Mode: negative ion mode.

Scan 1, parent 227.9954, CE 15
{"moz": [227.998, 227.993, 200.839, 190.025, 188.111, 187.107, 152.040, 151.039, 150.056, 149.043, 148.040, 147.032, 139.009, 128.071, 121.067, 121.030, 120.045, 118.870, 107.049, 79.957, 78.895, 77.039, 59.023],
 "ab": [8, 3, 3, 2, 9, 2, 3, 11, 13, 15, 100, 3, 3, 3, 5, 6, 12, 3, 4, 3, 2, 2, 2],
 "annotation": ["precursor", "", "", "", "", "", "", "", "", "", "C8H6NO2-", "", "", "", "", "C7H5O2-", "C7H6NO-", "", "", "", "", "", ""]}
Call: Ion C8H6NO5S-, likely [M-H]- of C8H7NO5S; structure open. This scan alone may not settle the call. RT 1.9 min.

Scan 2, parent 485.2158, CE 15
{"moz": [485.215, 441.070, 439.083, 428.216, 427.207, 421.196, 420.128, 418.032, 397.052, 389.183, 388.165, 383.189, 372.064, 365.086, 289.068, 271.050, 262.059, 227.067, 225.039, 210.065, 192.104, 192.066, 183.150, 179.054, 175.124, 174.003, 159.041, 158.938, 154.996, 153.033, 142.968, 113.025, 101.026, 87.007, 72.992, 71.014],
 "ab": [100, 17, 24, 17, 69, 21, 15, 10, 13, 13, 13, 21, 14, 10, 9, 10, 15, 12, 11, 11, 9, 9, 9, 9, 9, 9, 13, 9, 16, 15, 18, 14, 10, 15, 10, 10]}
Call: Formula: undetermined. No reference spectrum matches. RT 2.7 min.

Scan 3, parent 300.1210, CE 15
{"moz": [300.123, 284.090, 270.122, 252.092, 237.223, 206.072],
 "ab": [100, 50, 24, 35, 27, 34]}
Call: Ion formula probably C17H18NO4-. This scan alone may not settle the call. RT 8.2 min.

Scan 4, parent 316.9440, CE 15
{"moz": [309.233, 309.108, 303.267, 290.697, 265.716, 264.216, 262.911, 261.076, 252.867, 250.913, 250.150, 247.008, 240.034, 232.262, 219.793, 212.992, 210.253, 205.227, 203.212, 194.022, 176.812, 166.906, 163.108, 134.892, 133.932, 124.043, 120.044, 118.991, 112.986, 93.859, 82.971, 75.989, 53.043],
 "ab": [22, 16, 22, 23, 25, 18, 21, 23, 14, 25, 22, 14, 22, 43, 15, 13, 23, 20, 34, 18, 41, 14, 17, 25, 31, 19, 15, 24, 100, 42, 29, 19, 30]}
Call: Precursor loses 3 H2O to 262.911. Formula: undetermined. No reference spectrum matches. RT 10.9 min.

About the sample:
Mass spectrometer: Waters SYNAPT G2-S
